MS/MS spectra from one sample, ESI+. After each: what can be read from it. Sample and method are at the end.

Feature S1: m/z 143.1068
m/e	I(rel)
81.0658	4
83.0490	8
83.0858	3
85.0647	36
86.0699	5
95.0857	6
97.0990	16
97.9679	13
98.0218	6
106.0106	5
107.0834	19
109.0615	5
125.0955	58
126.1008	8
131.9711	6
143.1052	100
Ion formula C8H15O2+; adduct and structure open. A better scan would help confirm this. Confidence 0.98. Elutes at 51 s.
Fragment ions: 143.1052 C8H15O2+ (precursor) | 125.0955 C8H13O+ (H2O lost) | 95.0857 C7H11+ (CH4O2 lost) | 85.0647 C5H9O+ (C3H6O lost) | 83.0858 C6H11+ (C2H4O2 lost) | 83.0490 C5H7O+ (C3H8O lost)

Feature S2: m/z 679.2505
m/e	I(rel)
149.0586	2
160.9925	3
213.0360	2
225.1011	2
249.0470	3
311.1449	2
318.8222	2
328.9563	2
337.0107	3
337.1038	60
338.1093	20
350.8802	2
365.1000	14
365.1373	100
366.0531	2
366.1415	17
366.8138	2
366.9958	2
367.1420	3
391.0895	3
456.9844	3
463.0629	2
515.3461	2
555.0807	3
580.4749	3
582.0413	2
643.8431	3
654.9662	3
Ranked ion formulas (unconfirmed): C35H39N2O12+, score 0.24; C27H43N4O14S+, score 0.08. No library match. Elutes at 74 s.

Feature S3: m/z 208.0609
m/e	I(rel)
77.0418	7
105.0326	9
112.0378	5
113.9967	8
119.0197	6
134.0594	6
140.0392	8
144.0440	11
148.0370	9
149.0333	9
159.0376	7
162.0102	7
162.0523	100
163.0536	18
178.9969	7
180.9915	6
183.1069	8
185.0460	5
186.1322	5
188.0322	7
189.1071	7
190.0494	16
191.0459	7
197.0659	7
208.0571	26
Ion formula C10H10NO4+; adduct and structure open. A better scan would help confirm this. Elutes at 99 s.

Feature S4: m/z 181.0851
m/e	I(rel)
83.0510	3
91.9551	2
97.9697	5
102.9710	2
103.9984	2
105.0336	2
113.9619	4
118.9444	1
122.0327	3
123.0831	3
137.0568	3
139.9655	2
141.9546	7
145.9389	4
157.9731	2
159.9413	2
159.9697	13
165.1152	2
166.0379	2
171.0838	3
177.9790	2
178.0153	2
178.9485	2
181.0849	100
Best ion formula, uncertain: C10H13O3+. A better scan would help confirm this. Elutes at 71 s.

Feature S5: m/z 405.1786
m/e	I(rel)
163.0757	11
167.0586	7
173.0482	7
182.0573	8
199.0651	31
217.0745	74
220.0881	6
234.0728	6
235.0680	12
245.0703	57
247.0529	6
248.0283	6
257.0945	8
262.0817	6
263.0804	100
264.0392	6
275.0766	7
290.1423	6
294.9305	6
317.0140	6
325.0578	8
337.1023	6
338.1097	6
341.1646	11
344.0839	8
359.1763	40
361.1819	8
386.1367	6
Best ion formula, uncertain: C22H26N2NaO4+. Elutes at 57 s.

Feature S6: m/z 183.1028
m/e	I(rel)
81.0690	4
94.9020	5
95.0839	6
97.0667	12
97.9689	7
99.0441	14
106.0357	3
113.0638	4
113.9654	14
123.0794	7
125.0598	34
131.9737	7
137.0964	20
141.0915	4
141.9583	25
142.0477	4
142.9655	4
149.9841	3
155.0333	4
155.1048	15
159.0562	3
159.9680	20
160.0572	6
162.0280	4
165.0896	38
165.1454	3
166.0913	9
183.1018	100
Neutral losses: CH2O2 to 137.0964. By mass alone: 141.0915 C8H13O2+, 137.0964 C9H13O+, 125.0598 C7H9O2+, 99.0441 C5H7O2+. No confident formula. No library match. Elutes at 94 s.

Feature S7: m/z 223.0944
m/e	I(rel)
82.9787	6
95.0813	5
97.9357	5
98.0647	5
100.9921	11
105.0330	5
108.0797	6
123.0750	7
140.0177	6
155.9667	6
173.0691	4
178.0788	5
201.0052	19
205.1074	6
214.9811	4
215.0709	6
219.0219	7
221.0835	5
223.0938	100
Best ion formula, uncertain: C10H16NaO4+. A better scan would help confirm this. Elutes at 79 s.

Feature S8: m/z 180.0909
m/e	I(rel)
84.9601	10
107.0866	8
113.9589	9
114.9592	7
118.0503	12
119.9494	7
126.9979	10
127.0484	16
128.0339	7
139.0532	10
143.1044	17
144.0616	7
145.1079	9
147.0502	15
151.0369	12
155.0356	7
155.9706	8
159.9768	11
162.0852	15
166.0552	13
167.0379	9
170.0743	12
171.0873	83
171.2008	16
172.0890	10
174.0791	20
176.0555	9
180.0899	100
No confident formula. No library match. Elutes at 55 s.

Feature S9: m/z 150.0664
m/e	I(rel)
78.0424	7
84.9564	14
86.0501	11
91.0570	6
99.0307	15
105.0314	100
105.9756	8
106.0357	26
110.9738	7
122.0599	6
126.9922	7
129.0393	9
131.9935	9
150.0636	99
Ion formula C7H8N3O+; adduct and structure open. A better scan would help confirm this. Confidence 0.96. Elutes at 99 s.
Fragment ions: 105.0314 C5H3N3+•
Candidates for C7H7N3O [M+H]+, with the chance of each: N-diazenylbenzamide, N=NNC(=O)c1ccccc1, p=16% | none of these, p=84%

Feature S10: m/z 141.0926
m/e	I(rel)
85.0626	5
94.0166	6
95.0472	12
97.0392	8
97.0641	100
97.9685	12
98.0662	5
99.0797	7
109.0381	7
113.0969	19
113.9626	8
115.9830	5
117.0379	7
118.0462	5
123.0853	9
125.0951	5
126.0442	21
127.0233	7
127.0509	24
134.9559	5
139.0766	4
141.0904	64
Neutral losses: CO to 113.0969. No confident formula. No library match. Elutes at 68 s.

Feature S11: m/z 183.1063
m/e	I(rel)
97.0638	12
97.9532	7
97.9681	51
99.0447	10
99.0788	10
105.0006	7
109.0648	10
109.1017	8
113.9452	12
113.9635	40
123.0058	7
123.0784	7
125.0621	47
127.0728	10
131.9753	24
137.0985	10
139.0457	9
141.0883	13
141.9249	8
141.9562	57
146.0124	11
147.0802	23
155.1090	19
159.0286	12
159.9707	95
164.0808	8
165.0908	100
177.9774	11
Reads as inorganic or metal-containing ion. A better scan would help confirm this. Confidence 0.78. Elutes at 86 s.

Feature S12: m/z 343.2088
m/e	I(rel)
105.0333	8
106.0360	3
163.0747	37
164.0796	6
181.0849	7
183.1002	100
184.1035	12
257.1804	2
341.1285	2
Ion formula C16H32NaO6+; adduct and structure open. A better scan would help confirm this. Elutes at 56 s.

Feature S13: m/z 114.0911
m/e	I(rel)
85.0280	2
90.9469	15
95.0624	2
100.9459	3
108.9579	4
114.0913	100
Ion formula C6H12NO+; adduct and structure open. A better scan would help confirm this. Elutes at 57 s.

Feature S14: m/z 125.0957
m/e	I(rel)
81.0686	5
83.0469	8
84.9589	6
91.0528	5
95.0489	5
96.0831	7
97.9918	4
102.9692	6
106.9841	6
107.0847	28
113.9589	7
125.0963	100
Best ion formula, uncertain: C8H13O+. Elutes at 52 s.

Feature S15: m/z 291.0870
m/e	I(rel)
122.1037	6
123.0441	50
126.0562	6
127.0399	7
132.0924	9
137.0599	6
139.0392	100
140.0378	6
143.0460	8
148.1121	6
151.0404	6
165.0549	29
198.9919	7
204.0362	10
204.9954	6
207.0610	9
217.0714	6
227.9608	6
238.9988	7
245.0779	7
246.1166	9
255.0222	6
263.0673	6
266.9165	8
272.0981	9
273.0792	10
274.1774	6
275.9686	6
[M+H]+ of C15H14O6; best candidate, uncertain: epicatechin, Oc1cc(O)c2c(c1)OC(c1ccc(O)c(O)c1)C(O)C2. Likely class: Flavonoids. Confidence 0.58. Elutes at 78 s.
Fragment ions: 165.0549 C9H9O3+ | 139.0392 C7H7O3+ | 137.0599 C8H9O2+ | 123.0441 C7H7O2+
Candidates for C15H14O6 [M+H]+, with the chance of each: epicatechin, Oc1cc(O)c2c(c1)OC(c1ccc(O)c(O)c1)C(O)C2, p=58% | Robinetinidol, Oc1ccc2c(c1)OC(c1cc(O)c(O)c(O)c1)C(O)C2, p=4% | none of these, p=38%

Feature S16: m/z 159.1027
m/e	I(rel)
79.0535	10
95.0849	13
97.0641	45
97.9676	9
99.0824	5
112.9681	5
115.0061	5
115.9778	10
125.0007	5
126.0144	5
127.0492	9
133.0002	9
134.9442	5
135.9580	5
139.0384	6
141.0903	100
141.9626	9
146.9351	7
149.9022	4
By mass alone: 95.0849 C7H11+. No confident formula. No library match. Elutes at 70 s.

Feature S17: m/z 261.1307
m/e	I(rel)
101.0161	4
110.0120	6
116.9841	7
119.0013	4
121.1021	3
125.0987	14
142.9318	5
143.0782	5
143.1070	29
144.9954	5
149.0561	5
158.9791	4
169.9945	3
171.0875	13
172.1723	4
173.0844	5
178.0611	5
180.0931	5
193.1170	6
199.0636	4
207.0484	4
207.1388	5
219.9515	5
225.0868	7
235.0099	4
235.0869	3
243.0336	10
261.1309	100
Best ion formula, uncertain: C10H22NaO6+. Another ion of the same compound would help confirm this. Elutes at 61 s.

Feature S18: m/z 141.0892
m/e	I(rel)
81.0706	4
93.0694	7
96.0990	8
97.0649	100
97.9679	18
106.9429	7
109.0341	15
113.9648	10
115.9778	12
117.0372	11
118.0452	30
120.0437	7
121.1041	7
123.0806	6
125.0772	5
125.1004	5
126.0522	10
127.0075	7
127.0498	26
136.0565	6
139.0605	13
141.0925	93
By mass alone: 123.0806 C8H11O+, 97.0649 C6H9O+, 93.0694 C7H9+. No confident formula. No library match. Elutes at 66 s.

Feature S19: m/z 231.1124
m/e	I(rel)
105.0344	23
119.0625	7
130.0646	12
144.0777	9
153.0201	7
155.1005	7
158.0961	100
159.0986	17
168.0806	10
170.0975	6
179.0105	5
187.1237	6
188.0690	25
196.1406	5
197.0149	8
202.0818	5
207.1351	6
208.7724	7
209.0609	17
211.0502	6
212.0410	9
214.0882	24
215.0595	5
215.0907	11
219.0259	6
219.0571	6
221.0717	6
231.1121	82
Ion C13H15N2O2+, likely [M+H]+ of C13H14N2O2; structure open. Elutes at 103 s.

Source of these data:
Organism or sample type: Homo sapiens
Instrument: maXis
Preparation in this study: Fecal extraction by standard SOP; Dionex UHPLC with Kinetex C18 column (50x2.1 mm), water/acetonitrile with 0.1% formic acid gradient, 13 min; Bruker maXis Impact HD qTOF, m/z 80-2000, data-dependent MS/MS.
Material: feces
Dataset: Danone fermentation study
Keywords: fecal, fermentation, fermented foods
Accession: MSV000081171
